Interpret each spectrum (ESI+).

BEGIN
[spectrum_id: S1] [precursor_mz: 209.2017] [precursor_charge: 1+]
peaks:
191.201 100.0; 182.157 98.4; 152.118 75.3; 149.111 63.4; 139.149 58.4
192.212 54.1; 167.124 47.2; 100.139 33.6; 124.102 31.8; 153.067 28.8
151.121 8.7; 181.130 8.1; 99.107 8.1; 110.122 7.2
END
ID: The ion is C13H25N2+. This scan alone may not settle the call. Eluted at 1419 s.

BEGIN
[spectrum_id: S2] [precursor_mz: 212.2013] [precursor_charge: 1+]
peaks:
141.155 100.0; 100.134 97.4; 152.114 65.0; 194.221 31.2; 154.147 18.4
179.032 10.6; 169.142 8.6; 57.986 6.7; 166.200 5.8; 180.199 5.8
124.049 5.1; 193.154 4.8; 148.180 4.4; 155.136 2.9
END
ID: Ion formula probably C13H26NO+. This scan alone may not settle the call. Eluted at 1421 s.

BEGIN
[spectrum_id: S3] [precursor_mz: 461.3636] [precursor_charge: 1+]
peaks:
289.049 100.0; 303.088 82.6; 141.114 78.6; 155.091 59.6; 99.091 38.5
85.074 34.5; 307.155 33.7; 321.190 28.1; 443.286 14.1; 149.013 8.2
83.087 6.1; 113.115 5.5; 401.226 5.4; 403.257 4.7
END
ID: The ion is C29H49O4+. This scan alone may not settle the call. Some main peaks are unassigned, so the spectrum may be mixed. Eluted at 1435 s.

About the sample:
Instrument: LTQ Velos ETD
Run type: blank
Method: lipidomics LC-MS/MS positive mode
Data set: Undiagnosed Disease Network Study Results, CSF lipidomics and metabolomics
